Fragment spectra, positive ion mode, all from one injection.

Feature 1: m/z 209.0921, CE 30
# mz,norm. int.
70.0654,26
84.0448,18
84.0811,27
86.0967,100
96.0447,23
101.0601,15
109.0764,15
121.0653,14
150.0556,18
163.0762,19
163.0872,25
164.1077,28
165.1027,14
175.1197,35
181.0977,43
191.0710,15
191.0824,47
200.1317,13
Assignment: C10H13N2O3+; most likely C10H12N2O3 as [M+H]+. No structure assigned. This scan alone may not settle the call. (p = 0.78).
Peak assignments: m/z 191.0824 C10H11N2O2+ (H2O lost); m/z 181.0977 C9H13N2O2+ (CO lost); m/z 165.1027 C9H13N2O+ (CO2 lost); m/z 163.0872 C9H11N2O+ (CH2O2 lost); m/z 150.0556 C8H8NO2+ (C2H5NO lost); m/z 121.0653 C8H9O+ (C2H4N2O2 lost); m/z 109.0764 C6H9N2+ (C4H4O3 lost); m/z 101.0601 C5H9O2+ (C5H4N2O lost); m/z 96.0447 C5H6NO+ (C5H7NO2 lost); m/z 84.0811 C5H10N+ (C5H3NO3 lost); m/z 84.0448 C4H6NO+ (C6H7NO2 lost); m/z 70.0654 C4H8N+ (C6H5NO3 lost)

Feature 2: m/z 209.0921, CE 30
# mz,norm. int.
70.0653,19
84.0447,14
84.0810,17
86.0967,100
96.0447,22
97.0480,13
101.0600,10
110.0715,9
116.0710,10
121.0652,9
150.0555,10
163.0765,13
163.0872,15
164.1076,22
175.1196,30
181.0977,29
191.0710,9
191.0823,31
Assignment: Best ion formula, uncertain: C10H13N2O3+. This scan alone may not settle the call.

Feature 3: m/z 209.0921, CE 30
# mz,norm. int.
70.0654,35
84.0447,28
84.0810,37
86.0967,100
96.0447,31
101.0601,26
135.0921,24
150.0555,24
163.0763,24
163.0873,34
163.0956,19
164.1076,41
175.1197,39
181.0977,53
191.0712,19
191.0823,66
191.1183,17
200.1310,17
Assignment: C10H13N2O3+; most likely C10H12N2O3 as [M+H]+. No structure assigned. This scan alone may not settle the call. (p = 0.78).
Peak assignments: m/z 191.0823 C10H11N2O2+ (H2O lost); m/z 181.0977 C9H13N2O2+ (CO lost); m/z 163.0873 C9H11N2O+ (CH2O2 lost); m/z 150.0555 C8H8NO2+ (C2H5NO lost); m/z 135.0921 C8H11N2+ (C2H2O3 lost); m/z 101.0601 C5H9O2+ (C5H4N2O lost); m/z 96.0447 C5H6NO+ (C5H7NO2 lost); m/z 84.0810 C5H10N+ (C5H3NO3 lost); m/z 84.0447 C4H6NO+ (C6H7NO2 lost); m/z 70.0654 C4H8N+ (C6H5NO3 lost)

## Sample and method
Instrument: Thermo Orbitrap Exploris 480
Clinical group: healthy control
Material: feces
Extract: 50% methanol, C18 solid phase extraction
Sample metadata: sample source: Fecal sample; condition: Control; chromatography: Reversed phase; CORTECS UPLC T3 (50 x 2.1mm, 1.6um)
Study: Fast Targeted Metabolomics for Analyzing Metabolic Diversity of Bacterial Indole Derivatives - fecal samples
